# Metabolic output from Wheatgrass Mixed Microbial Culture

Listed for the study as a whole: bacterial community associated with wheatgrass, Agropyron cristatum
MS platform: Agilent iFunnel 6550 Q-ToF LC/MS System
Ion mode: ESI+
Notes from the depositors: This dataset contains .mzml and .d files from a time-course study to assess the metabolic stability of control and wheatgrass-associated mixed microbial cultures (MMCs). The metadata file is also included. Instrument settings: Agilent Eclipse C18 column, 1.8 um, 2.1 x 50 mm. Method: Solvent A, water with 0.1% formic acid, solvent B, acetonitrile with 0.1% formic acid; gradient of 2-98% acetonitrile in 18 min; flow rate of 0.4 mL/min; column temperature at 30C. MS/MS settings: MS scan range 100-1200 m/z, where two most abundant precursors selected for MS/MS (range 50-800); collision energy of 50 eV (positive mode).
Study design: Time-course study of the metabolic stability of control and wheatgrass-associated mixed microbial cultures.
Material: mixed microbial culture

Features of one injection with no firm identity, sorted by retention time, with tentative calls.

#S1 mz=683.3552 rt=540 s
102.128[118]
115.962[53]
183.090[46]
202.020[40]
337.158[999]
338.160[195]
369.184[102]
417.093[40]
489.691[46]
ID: Low-mass fragments fit 102.128 C6H16N+. No formula scored well. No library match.

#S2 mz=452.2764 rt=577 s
55.054[999] <C4H7+>
57.033[523] <C3H5O+>
57.070[261] <C4H9+>
67.054[283] <C5H7+>
69.070[815] <C5H9+>
70.074[49]
71.085[64] <C5H11+>
79.054[182] <C6H7+>
81.070[265] <C6H9+>
83.086[376] <C6H11+>
93.070[210] <C7H9+>
95.085[205] <C7H11+>
97.101[70] <C7H13+>
107.085[70] <C8H11+>
109.101[50] <C8H13+>
121.101[75] <C9H13+>
135.117[52] <C10H15+>
ID: Ion formula probably C21H43NO7P+. Likely class: Glycerophospholipids. (p = 0.75)

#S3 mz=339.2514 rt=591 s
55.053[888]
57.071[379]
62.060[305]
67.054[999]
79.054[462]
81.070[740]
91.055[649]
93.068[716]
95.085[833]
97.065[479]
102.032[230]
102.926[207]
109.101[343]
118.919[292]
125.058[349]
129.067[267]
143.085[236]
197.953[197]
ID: Low-mass fragments fit 109.101 C8H13+, 97.065 C6H9O+, 95.085 C7H11+, 81.070 C6H9+, 79.054 C6H7+, 67.054 C5H7+, 62.060 C2H8NO+. No formula scored well. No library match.
